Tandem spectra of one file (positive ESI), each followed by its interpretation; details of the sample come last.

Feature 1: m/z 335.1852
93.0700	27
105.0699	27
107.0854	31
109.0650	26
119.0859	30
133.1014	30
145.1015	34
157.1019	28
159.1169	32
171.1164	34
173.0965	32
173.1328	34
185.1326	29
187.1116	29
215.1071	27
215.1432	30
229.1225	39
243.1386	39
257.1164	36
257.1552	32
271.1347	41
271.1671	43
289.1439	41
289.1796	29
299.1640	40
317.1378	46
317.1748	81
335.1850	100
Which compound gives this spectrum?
Fragments with one fitting formula: 173.1328 C13H17+, 171.1164 C13H15+, 159.1169 C12H15+, 145.1015 C11H13+, 133.1014 C10H13+, 119.0859 C9H11+, 109.0650 C7H9O+, 107.0854 C8H11+, 105.0699 C8H9+, 93.0700 C7H9+. No formula scored well. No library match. Eluted at 410 s.

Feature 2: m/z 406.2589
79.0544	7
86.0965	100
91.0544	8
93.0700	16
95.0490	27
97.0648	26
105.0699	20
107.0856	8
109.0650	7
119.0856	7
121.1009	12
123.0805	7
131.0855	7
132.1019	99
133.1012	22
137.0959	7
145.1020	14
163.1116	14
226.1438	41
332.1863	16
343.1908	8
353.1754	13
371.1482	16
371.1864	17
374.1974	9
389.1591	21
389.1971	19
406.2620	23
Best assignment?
Fragments with one fitting formula: 163.1116 C11H15O+, 137.0959 C9H13O+, 133.1012 C10H13+, 132.1019 C6H14NO2+, 131.0855 C10H11+, 123.0805 C8H11O+, 121.1009 C9H13+, 119.0856 C9H11+, 109.0650 C7H9O+, 107.0856 C8H11+, 105.0699 C8H9+, 97.0648 C6H9O+, 95.0490 C6H7O+, 93.0700 C7H9+, 91.0544 C7H7+, 86.0965 C5H12N+, 79.0544 C6H7+. Possible markers: 86.0965 (leucine or isoleucine immonium). No formula scored well. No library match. Eluted at 411 s.

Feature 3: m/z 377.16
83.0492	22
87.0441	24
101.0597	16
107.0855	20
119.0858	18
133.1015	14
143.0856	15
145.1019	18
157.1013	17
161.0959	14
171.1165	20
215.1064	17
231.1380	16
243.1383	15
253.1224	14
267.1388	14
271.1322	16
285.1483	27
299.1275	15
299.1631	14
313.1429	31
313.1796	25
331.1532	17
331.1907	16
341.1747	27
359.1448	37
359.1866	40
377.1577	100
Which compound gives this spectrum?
Fragments with one fitting formula: 171.1165 C13H15+, 157.1013 C12H13+, 145.1019 C11H13+, 143.0856 C11H11+, 133.1015 C10H13+, 119.0858 C9H11+, 107.0855 C8H11+, 101.0597 C5H9O2+, 87.0441 C4H7O2+, 83.0492 C5H7O+. No formula scored well. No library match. Eluted at 413 s.

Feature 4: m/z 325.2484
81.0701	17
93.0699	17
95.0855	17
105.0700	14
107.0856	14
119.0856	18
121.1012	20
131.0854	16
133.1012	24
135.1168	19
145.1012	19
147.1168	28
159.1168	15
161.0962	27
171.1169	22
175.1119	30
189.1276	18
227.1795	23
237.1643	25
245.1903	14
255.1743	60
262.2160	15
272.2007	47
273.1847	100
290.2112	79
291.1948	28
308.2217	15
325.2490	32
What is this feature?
Fragments with one fitting formula: 159.1168 C12H15+, 147.1168 C11H15+, 145.1012 C11H13+, 135.1168 C10H15+, 133.1012 C10H13+, 131.0854 C10H11+, 121.1012 C9H13+, 119.0856 C9H11+, 107.0856 C8H11+, 105.0700 C8H9+, 95.0855 C7H11+, 93.0699 C7H9+, 81.0701 C6H9+. No formula scored well. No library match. Eluted at 416 s.

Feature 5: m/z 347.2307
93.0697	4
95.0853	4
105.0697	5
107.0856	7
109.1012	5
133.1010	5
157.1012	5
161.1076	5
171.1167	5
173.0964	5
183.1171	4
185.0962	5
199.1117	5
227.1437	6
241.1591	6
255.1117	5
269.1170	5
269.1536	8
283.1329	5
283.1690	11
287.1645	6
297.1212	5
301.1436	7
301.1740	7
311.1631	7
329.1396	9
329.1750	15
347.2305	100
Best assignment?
Fragments with one fitting formula: 133.1010 C10H13+, 109.1012 C8H13+, 107.0856 C8H11+, 105.0697 C8H9+, 95.0853 C7H11+, 93.0697 C7H9+. No formula scored well. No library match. Eluted at 416 s.

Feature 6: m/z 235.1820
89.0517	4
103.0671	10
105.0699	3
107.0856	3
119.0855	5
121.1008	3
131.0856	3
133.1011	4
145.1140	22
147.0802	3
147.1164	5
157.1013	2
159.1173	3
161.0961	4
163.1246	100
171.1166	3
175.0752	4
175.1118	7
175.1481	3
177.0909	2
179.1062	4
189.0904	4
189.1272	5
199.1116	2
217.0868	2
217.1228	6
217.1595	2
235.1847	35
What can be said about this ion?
No formula scored well. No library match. Eluted at 417 s.

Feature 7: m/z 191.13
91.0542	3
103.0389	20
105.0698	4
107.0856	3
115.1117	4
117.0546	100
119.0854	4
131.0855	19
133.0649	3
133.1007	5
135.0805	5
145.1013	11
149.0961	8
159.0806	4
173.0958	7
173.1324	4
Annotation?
Fragments with one fitting formula: 149.0961 C10H13O+, 145.1013 C11H13+, 133.1007 C10H13+, 131.0855 C10H11+. No formula scored well. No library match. Eluted at 417 s.

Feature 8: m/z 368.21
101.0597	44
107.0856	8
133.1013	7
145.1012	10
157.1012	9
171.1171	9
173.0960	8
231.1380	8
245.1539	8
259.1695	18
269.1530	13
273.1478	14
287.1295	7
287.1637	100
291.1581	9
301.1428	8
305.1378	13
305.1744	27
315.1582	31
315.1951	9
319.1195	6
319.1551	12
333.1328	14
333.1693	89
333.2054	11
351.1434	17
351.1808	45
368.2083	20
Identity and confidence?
Fragments with one fitting formula: 171.1171 C13H15+, 157.1012 C12H13+, 145.1012 C11H13+, 133.1013 C10H13+, 107.0856 C8H11+, 101.0597 C5H9O2+. No formula scored well. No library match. Eluted at 423 s.

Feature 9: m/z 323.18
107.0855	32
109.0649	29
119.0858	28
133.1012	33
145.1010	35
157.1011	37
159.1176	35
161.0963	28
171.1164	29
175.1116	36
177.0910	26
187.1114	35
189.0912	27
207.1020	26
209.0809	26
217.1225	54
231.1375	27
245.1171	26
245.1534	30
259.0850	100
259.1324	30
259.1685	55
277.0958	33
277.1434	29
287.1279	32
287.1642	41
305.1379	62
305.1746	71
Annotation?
Probably not a sample metabolite as such: calcium adduct ion, CaC13H33NO3S+. Estimated probability 0.53. Eluted at 424 s.

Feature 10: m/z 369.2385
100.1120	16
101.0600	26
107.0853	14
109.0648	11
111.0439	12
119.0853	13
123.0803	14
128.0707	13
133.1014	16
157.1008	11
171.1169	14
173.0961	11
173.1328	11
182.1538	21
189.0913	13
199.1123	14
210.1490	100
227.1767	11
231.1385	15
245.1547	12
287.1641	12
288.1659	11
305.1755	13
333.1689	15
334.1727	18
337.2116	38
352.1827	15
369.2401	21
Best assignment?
Fragments with one fitting formula: 173.1328 C13H17+, 171.1169 C13H15+, 157.1008 C12H13+, 133.1014 C10H13+, 128.0707 C6H10NO2+, 123.0803 C8H11O+, 119.0853 C9H11+, 111.0439 C6H7O2+, 109.0648 C7H9O+, 107.0853 C8H11+, 101.0600 C5H9O2+, 100.1120 C6H14N+. No formula scored well. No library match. Eluted at 424 s.

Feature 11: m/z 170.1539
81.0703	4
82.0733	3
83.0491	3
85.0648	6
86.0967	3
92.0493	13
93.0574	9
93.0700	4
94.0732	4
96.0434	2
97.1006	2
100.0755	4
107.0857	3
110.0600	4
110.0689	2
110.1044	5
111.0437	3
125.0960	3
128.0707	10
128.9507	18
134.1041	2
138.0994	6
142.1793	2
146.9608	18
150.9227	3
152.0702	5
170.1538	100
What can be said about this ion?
Fragments with one fitting formula: 125.0960 C8H13O+, 100.0755 C5H10NO+, 97.1006 C7H13+, 86.0967 C5H12N+, 85.0648 C5H9O+, 83.0491 C5H7O+, 81.0703 C6H9+. Possible markers: 86.0967 (leucine or isoleucine immonium). No formula scored well. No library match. Eluted at 428 s.

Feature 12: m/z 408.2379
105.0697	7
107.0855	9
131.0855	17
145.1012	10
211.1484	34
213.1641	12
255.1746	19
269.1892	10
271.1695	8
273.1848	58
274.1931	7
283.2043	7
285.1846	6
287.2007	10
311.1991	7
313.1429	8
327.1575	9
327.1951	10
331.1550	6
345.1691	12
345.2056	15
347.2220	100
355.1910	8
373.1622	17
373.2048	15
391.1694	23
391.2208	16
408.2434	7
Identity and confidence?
Fragments with one fitting formula: 145.1012 C11H13+, 131.0855 C10H11+, 107.0855 C8H11+, 105.0697 C8H9+. No formula scored well. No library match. Eluted at 443 s.

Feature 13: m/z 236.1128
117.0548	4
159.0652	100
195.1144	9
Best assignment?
Fragments with one fitting formula: 159.0652 C7H11O4+. No formula scored well. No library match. Eluted at 443 s.

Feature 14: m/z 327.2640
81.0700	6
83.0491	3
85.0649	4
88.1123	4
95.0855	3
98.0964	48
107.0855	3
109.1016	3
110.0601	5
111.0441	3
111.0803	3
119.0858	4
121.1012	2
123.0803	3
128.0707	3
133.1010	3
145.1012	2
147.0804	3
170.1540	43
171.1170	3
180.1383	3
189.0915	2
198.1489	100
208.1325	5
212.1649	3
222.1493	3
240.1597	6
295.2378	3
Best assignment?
Fragments with one fitting formula: 170.1540 C10H20NO+, 98.0964 C6H12N+, 81.0700 C6H9+. No formula scored well. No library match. Eluted at 444 s.

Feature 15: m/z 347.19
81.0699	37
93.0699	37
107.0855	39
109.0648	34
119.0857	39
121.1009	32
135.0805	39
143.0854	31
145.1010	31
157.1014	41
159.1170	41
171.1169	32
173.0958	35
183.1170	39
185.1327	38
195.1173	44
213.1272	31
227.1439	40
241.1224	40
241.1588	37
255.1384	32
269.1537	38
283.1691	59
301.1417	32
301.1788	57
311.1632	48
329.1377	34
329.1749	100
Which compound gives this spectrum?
Fragments with one fitting formula: 171.1169 C13H15+, 159.1170 C12H15+, 157.1014 C12H13+, 145.1010 C11H13+, 143.0854 C11H11+, 135.0805 C9H11O+, 121.1009 C9H13+, 119.0857 C9H11+, 109.0648 C7H9O+, 107.0855 C8H11+, 93.0699 C7H9+, 81.0699 C6H9+. No formula scored well. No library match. Eluted at 446 s.

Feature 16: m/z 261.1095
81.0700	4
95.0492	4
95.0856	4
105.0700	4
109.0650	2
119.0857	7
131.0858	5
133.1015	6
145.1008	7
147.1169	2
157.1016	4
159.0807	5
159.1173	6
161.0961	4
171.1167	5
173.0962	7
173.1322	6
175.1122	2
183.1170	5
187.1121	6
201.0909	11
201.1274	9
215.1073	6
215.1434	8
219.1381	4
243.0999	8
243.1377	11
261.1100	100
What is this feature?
Fragments with one fitting formula: 159.1173 C12H15+, 147.1169 C11H15+, 145.1008 C11H13+, 133.1015 C10H13+, 131.0858 C10H11+, 119.0857 C9H11+, 109.0650 C7H9O+, 105.0700 C8H9+, 95.0856 C7H11+, 95.0492 C6H7O+, 81.0700 C6H9+. No formula scored well. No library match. Eluted at 455 s.

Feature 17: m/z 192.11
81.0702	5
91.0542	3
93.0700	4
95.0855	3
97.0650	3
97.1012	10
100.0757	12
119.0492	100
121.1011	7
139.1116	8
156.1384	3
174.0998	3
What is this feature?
Fragments with one fitting formula: 139.1116 C9H15O+, 100.0757 C5H10NO+, 97.1012 C7H13+, 81.0702 C6H9+. No formula scored well. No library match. Eluted at 459 s.

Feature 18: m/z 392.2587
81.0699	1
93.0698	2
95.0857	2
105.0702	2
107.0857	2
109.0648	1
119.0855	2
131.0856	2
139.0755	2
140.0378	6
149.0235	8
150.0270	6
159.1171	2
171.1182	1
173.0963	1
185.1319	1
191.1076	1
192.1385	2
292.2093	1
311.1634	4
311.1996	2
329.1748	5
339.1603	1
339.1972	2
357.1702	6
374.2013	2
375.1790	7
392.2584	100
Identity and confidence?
Fragments with one fitting formula: 159.1171 C12H15+, 131.0856 C10H11+, 119.0855 C9H11+, 109.0648 C7H9O+, 107.0857 C8H11+, 105.0702 C8H9+, 95.0857 C7H11+, 93.0698 C7H9+, 81.0699 C6H9+. No formula scored well. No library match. Eluted at 467 s.

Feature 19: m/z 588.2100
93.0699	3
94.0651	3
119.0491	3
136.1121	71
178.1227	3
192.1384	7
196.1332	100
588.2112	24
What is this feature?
Fragments with one fitting formula: 136.1121 C9H14N+. No formula scored well. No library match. Eluted at 468 s.

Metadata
Source given for the study: environmental samples
Acquired on: Q Exactive
Setting: coral reef, Moorea
Material: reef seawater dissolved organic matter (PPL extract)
Extract: solid-phase extraction (PPL)
Project: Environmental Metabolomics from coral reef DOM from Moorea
